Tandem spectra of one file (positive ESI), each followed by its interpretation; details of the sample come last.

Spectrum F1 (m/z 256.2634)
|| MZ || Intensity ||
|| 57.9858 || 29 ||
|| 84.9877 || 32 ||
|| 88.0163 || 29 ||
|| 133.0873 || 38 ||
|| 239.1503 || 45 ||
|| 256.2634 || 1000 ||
Ion formula probably C16H34NO+. It comes off at 1488 s.

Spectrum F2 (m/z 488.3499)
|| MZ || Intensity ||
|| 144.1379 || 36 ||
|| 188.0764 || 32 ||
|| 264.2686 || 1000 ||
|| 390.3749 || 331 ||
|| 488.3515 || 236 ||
Probably CerP 26:1;O2, C26H52NO6P, as [M+H-H2O]+. (p = 0.87). It comes off at 1470 s.
Annotated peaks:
  488.3515: precursor
  390.3749: C26H48NO+
  264.2686: C18H34N+

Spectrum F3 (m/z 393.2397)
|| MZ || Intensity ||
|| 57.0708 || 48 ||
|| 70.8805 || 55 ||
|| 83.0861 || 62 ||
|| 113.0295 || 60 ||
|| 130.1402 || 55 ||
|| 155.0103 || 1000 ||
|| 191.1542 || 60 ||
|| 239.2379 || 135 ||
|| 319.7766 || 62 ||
Ion formula probably C19H38O6P+. (p = 0.59). It comes off at 1504 s.
Annotated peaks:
  239.2379: C16H31O+
  155.0103: C3H8O5P+
  83.0861: C6H11+
  57.0708: C4H9+
Possible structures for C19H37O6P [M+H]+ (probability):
  CPA(16:0/0:0), CCCCCCCCCCCCCCCC(=O)OCC1COP(=O)(O)O1 43%
  not listed 57%

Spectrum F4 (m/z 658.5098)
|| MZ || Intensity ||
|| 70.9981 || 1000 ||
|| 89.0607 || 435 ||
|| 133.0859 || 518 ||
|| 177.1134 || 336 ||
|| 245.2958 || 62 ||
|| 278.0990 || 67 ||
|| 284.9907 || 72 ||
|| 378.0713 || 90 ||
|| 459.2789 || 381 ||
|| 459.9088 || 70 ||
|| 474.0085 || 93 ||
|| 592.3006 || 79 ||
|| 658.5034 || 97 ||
Ion formula probably C33H72NO11+. It comes off at 1514 s.

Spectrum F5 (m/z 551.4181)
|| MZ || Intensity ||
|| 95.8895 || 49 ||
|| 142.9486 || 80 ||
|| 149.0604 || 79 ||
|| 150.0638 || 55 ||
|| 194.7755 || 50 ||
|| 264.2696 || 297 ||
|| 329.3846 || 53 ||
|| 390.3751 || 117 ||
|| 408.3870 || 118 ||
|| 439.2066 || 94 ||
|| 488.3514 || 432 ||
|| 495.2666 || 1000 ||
Ion formula probably C28H60N2O6P+. It comes off at 1472 s.

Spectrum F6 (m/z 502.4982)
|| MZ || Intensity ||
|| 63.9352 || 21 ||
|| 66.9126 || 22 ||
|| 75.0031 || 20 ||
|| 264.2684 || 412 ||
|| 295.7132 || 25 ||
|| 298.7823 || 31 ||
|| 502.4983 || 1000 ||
Ion formula probably C34H64NO+. (p = 0.73). It comes off at 1524 s.
Annotated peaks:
  502.4983: precursor
  264.2684: C18H34N+

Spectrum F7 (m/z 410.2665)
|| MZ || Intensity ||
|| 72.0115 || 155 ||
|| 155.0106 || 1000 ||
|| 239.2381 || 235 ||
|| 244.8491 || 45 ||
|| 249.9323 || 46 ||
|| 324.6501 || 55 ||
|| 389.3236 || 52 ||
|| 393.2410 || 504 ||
Mass differences fit NH3 to 393.2410. Tentative formulas, best first: C19H41NO6P+ (score 0.76, explains 63%); C24H37NNaO3+ (score 0.09, explains 63%). Assuming C19H41NO6P+: main product ions: 393.2410 C19H38O6P+, 239.2381 C16H31O+, 155.0106 C3H8O5P+. It comes off at 1537 s.

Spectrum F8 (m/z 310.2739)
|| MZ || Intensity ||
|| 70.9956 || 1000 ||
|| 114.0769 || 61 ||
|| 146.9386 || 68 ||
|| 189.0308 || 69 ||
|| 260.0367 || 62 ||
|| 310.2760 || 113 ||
Ion formula probably C19H36NO2+. Much of the strong signal is not assigned to this ion. It comes off at 1463 s.

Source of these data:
MS platform: Q Exactive
Study design: LC-MS/MS data from mouse whole brain lipid extracts and lipid standard mixes were acquired to support FDR-controlled metabolite annotation for imaging mass spectrometry. The runs differ mainly in collision energy and sample type (brain extract vs standard mix).
Material: lipid standard mix
Run type: standard
Method: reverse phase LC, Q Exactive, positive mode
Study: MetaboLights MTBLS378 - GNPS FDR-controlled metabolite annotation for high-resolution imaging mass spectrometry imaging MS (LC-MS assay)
Tags: GNPS Metabolomics MetaboLights
